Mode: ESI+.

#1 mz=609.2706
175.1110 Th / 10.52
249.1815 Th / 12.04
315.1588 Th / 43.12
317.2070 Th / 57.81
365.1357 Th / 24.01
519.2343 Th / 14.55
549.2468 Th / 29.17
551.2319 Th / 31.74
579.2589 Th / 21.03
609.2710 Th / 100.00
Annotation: Losses from the precursor: CH2O to 579.2589. RT 373 s.

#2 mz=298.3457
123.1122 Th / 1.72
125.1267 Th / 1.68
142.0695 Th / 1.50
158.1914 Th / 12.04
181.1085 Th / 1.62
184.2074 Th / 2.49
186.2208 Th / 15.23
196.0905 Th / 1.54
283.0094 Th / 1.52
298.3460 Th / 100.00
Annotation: Ion formula probably C20H44N+. RT 379 s.

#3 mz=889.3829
223.1446 Th / 7.94
327.2105 Th / 16.96 "C25H27+"
387.2322 Th / 28.34
388.2372 Th / 9.12
769.3405 Th / 10.64
770.3424 Th / 9.02 "C37H53N3NaO13+"
829.3598 Th / 61.08 "C42H54N4NaO12+ (loss of C2H4O2)"
830.3557 Th / 21.47 "C43H55N2NaO13+•"
831.3681 Th / 9.12 "C43H56N2NaO13+ (loss of CH2N2O)"
889.3835 Th / 100.00 "precursor"
Annotation: Ion formula probably C44H58N4NaO14+. RT 379 s.

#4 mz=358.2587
100.0391 Th / 13.33 "C4H6NO2+"
102.0551 Th / 62.65 "C4H8NO2+"
126.0532 Th / 12.81
154.0512 Th / 30.08
158.1162 Th / 100.00
172.0605 Th / 83.64 "C7H10NO4+"
173.0608 Th / 7.39
214.1790 Th / 12.34 "C12H24NO2+"
218.1377 Th / 22.77 "C10H20NO4+"
228.1204 Th / 19.96
Annotation: Ion formula probably C19H36NO5+. A better scan would help confirm this. RT 386 s.

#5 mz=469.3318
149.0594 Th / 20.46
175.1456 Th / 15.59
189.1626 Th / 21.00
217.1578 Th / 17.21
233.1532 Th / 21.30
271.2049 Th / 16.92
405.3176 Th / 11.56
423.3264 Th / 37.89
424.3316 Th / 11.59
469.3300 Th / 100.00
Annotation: The ion is C30H45O4+. RT 387 s.

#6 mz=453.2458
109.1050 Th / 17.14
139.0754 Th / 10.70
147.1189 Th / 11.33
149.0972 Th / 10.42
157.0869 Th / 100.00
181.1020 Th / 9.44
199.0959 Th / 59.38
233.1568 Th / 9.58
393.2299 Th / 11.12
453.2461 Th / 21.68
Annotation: Ion formula probably C22H38NaO8+. A better scan would help confirm this. RT 388 s.

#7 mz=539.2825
149.1294 Th / 10.16
153.0921 Th / 10.32
165.0905 Th / 52.00 "C10H13O2+"
183.1011 Th / 38.89 "C10H15O3+"
189.0872 Th / 10.16
225.1118 Th / 100.00 "C12H17O4+"
226.1149 Th / 11.38
367.1331 Th / 10.07
477.2863 Th / 10.24
539.2857 Th / 9.99 "precursor"
Annotation: Ion C26H44NaO10+, likely [M+Na]+ of C26H44O10; structure open. A better scan would help confirm this. RT 393 s.

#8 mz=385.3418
103.0508 Th / 9.63 "C3H7N2O2+"
109.1026 Th / 15.73
137.1292 Th / 10.88
268.2997 Th / 100.00 "C18H38N+"
269.3047 Th / 13.62
292.3030 Th / 16.03
293.2977 Th / 9.72
310.3102 Th / 66.02 "C20H40NO+ (loss of C2H5NO2)"
311.3076 Th / 13.13
385.3414 Th / 19.54 "precursor"
Annotation: Ion formula probably C22H45N2O3+. A better scan would help confirm this. RT 394 s.

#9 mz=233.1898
133.1013 Th / 4.31 "C10H13+"
161.0950 Th / 8.47 "C11H13O+ (loss of C5H12)"
177.1277 Th / 2.82
187.1104 Th / 3.72
201.1263 Th / 6.04
202.1345 Th / 4.84
203.1438 Th / 4.59 "C14H19O+ (loss of C2H6)"
217.1581 Th / 89.31 "C15H21O+ (loss of CH4)"
218.1620 Th / 16.11
233.1901 Th / 100.00 "precursor"
Annotation: Ion C16H25O+, likely [M+H]+ of C16H24O; structure open. A better scan would help confirm this. RT 396 s.

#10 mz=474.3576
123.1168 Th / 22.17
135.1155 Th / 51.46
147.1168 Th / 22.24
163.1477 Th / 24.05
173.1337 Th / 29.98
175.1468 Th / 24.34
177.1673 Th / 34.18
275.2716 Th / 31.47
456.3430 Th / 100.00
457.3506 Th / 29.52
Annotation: Ion formula probably C29H48NO4+. A better scan would help confirm this. RT 397 s.

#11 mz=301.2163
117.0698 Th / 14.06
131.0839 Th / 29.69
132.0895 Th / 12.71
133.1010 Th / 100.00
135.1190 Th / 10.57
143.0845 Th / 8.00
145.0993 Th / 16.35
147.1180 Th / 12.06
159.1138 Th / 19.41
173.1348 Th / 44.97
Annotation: The ion is C20H29O2+. Much of the strong signal is not assigned to this ion. RT 397 s.

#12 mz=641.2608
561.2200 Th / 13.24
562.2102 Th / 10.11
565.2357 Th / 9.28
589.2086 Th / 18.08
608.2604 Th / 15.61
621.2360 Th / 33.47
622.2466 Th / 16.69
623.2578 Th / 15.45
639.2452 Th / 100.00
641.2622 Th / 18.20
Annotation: Ion formula probably C35H37N4O8+. RT 398 s.

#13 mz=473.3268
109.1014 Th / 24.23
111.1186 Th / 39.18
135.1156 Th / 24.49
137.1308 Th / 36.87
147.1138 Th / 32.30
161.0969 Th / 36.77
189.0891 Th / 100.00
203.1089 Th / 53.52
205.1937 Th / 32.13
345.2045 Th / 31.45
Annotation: Ion formula probably C29H45O5+. RT 402 s.

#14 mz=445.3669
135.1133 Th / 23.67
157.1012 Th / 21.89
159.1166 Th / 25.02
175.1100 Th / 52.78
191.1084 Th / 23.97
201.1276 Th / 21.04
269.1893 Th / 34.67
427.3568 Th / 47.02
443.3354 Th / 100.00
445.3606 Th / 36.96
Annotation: Ion formula probably C29H49O3+. RT 403 s.

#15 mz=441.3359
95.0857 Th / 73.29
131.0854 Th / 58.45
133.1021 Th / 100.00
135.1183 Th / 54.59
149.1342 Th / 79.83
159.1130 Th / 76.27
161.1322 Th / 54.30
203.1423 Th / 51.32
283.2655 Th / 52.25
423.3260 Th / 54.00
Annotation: The ion is C29H45O3+. RT 403 s.

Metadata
Organism or sample type: Atta texana
Instrument: maXis
Method: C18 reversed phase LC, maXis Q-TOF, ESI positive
Setting: fungus garden layer C
Extract: dichloromethane-methanol (2:1)
Material: fungus garden
Dataset: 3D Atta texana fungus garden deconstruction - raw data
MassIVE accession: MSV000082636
